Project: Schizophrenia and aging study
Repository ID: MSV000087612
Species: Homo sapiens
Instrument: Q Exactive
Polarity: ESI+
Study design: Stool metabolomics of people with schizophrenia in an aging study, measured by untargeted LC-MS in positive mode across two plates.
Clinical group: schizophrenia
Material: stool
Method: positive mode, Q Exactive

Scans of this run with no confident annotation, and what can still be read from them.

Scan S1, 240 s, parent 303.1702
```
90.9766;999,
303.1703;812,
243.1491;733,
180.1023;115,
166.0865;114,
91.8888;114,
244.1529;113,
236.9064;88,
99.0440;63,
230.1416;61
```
Ion C17H23N2O3+, likely [M+H]+ of C17H22N2O3; structure open.

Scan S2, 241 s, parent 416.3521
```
416.3521;999 [C27H46NO2+ (precursor)],
107.0855;120 [C8H11+],
273.2214;113 [C19H29O+],
398.3430;105 [C27H44NO+ (loss of H2O)],
71.0857;102 [C5H11+],
125.0966;102 [C8H13O+],
91.8893;101,
255.2115;98 [C19H27+],
123.0804;93 [C8H11O+],
405.7200;91
```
Tentatively Tomatidine, CC1CCC2(NC1)OC1CC3C4CCC5CC(O)CCC5(C)C4CCC3(C)C1C2C or a related isomer (C27H45NO2, [M+H]+). Class: Steroids and steroid derivatives.
Chance of each structure for C27H45NO2 [M+H]+: Tomatidine, CC1CCC2(NC1)OC1CC3C4CCC5CC(O)CCC5(C)C4CCC3(C)C1C2C (0.39) | something else (0.61)

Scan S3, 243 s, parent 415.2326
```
125.0963;999 [C8H13O+],
97.1012;872 [C7H13+],
189.1126;488 [C9H17O4+],
227.1280;479 [C12H19O4+],
90.9767;442,
107.0856;337 [C8H11+],
161.1324;315 [C12H17+],
83.0856;302 [C6H11+],
415.2339;275 [C21H35O8+ (precursor)],
171.1017;273 [C9H15O3+]
```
Tentative composition C21H35O8+.

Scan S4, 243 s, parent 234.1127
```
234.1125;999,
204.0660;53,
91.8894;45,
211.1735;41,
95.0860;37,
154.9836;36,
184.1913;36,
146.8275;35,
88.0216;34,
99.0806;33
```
Tentative composition C13H16NO3+.

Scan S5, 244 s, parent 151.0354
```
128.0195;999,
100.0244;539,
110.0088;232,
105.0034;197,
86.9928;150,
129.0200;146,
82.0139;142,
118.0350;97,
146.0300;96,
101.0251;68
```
Reads as magnesium adduct ion (MgC5H7N2O2+).

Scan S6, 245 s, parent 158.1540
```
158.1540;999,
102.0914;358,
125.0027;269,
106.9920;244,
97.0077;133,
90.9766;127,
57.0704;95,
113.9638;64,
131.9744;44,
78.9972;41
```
The ion is C9H20NO+.

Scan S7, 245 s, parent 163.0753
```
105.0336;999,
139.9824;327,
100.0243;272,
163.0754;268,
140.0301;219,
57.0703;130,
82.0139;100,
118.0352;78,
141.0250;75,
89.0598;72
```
The ion is C10H11O2+.

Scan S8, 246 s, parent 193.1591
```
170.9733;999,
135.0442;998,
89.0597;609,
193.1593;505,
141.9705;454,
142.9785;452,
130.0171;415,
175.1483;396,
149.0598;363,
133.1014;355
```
Tentative composition C13H21O+. Some main peaks are unassigned, so the spectrum may be mixed.

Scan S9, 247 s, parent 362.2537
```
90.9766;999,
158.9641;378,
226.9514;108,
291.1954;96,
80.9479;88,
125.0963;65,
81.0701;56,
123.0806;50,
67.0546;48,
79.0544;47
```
Ion C18H36NO6+, likely [M+NH4]+ of C18H32O6; structure open. Some main peaks are unassigned, so the spectrum may be mixed.

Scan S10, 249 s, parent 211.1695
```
95.0855;999 [C7H11+],
149.0598;824,
175.1482;754 [C13H19+ (loss of 2 H2O)],
109.1013;656 [C8H13+],
81.0700;614 [C6H9+],
83.0856;492 [C6H11+],
119.0858;490,
81.0337;467 [C5H5O+],
105.0336;446,
67.0546;434 [C5H7+]
```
Ion C13H23O2+, likely [M+H]+ of C13H22O2; structure open.

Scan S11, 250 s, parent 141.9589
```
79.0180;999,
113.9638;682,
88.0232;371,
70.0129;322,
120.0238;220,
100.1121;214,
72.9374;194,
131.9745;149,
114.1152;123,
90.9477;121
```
Reads as iron adduct ion (FeC3H4NO2+). A better scan would help confirm this.

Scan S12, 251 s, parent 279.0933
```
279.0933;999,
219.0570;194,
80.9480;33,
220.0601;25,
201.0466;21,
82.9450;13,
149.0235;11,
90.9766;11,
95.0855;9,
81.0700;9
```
Tentative composition C18H16OP+.

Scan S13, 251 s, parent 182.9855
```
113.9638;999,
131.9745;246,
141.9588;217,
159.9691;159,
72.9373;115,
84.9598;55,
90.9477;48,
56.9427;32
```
Likely inorganic or metal-containing ion.

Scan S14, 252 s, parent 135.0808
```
107.0856;999 [C8H11+ (loss of CO)],
105.0700;132 [C8H9+ (loss of CH2O)],
135.0807;127 [C9H11O+ (precursor)],
91.0541;126 [C7H7+ (loss of C2H4O)],
108.0889;103
```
Ion C9H11O+, likely [M+H]+ of C9H10O; structure open. Class: Benzene and substituted derivatives.
Chance of each structure for C9H10O [M+H]+: 3,4-Dimethylbenzaldehyde, Cc1ccc(C=O)cc1C (0.15) | 2,4-Dimethylbenzaldehyde, Cc1ccc(C=O)c(C)c1 (0.07) | 3,5-Dimethylbenzaldehyde, Cc1cc(C)cc(C=O)c1 (0.04) | something else (0.74)

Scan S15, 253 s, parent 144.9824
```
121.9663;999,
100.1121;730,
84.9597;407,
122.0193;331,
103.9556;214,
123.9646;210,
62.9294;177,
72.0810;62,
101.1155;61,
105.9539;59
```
Likely inorganic or metal-containing ion.

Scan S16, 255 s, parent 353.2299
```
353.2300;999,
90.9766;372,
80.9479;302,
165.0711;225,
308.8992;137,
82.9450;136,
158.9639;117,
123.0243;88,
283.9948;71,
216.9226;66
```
Tentative composition C18H34NaO5+. A better scan would help confirm this.

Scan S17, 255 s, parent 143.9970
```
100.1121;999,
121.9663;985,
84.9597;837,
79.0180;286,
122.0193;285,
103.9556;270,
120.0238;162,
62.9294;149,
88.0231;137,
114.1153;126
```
Small ions: 79.0180 C5H3O+.

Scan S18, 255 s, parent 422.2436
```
130.0654;999 [C9H8N+],
168.1019;366 [C9H14NO2+],
180.1022;224 [C10H14NO2+],
293.1861;196 [C16H25N2O3+],
131.0687;150,
150.0914;72 [C9H12NO+],
181.1057;65,
294.1894;65,
108.0808;64 [C7H10N+],
90.9765;41
```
Ion C25H32N3O3+, likely [M+H]+ of C25H31N3O3; structure open.

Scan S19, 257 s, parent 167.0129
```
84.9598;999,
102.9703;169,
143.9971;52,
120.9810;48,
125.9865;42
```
Likely inorganic or metal-containing ion.

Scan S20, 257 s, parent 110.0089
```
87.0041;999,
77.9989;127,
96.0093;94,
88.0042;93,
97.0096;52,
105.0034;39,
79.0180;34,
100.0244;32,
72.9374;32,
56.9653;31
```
Reads as magnesium adduct ion (MgC3H4NO2+).

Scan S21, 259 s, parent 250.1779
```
250.1776;999 [C13H25NNaO2+ (precursor)],
90.9768;100,
215.1813;68,
173.1332;66 [C13H17+ (loss of H8NNaO2)],
80.9481;64,
69.0702;62 [C5H9+],
81.0702;61 [C6H9+],
89.0602;57,
215.1054;51,
71.0494;49 [C4H7O+]
```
Ion C13H25NNaO2+, likely [M+Na]+ of C13H25NO2; structure open. Another ion of the same compound would help confirm this.

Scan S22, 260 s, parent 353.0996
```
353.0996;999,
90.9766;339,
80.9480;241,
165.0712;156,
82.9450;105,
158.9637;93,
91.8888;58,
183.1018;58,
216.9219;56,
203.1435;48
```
The ion is C18H18NaO6+. Another ion of the same compound would help confirm this.

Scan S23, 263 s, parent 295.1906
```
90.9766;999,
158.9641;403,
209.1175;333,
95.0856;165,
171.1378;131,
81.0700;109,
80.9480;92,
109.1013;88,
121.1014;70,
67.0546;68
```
Tentative composition C17H27O4+. Some main peaks are unassigned, so the spectrum may be mixed.

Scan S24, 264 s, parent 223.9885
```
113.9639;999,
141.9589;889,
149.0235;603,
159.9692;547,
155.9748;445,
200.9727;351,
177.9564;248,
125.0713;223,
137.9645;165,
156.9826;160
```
Likely inorganic or metal-containing ion.

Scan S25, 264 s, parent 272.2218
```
90.9766;999,
237.1847;803 [C15H25O2+ (loss of H2O + NH3)],
127.1119;441 [C8H15O+],
151.1119;441,
254.2113;308 [C15H28NO2+ (loss of H2O)],
155.1065;267 [C9H15O2+],
71.0494;257 [C4H7O+],
95.0856;226 [C7H11+],
109.1013;223 [C8H13+],
238.1882;212
```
The ion is C15H30NO3+.

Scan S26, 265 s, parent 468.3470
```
450.3365;999 [C30H44NO2+ (loss of H2O)],
468.3466;795 [C30H46NO3+ (precursor)],
451.3396;363,
128.9536;254,
90.9766;98,
448.8121;86,
89.0596;83,
374.4352;79,
288.0257;76,
161.0742;68
```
Tentative composition C30H46NO3+.

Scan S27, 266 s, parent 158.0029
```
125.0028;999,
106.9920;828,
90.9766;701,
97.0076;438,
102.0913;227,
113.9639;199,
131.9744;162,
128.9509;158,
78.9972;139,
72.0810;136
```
Not annotated.

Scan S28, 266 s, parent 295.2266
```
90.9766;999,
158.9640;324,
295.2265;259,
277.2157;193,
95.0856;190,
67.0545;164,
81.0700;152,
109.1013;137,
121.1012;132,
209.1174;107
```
Ion C18H31O3+, likely [M+H]+ of C18H30O3; structure open. Some main peaks are unassigned, so the spectrum may be mixed.

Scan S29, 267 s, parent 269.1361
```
269.1357;999 [C12H22NaO5+ (precursor)],
121.1014;178 [C9H13+],
85.1013;160 [C6H13+],
69.0701;143 [C5H9+],
251.2008;141,
95.0854;134 [C7H11+],
97.1013;90 [C7H13+],
83.0855;89 [C6H11+],
113.0961;87 [C7H13O+],
109.1014;84 [C8H13+]
```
Tentatively dibutyl (s)-malate, CCCCOC(=O)CC(O)C(=O)OCCCC (C12H22O5, [M+Na]+). Another ion of the same compound would help confirm this.

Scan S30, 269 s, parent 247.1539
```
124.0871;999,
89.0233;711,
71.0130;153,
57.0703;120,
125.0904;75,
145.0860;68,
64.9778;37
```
The ion is C12H23O5+.

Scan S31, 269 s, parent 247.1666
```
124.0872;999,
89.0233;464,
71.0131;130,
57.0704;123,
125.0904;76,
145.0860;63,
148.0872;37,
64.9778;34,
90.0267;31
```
The ion is C14H24NaO2+. Another ion of the same compound would help confirm this.

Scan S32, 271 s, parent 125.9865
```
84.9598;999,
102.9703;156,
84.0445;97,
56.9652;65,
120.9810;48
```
Reads as calcium adduct ion (CaC3H4NO2+).

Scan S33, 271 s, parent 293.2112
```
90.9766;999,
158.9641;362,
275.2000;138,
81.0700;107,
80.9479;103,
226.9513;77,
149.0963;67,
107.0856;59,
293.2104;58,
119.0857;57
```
The ion is C18H29O3+. Some main peaks are unassigned, so the spectrum may be mixed.

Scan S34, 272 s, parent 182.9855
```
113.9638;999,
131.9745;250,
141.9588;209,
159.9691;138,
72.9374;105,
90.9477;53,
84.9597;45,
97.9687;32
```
Likely inorganic or metal-containing ion.
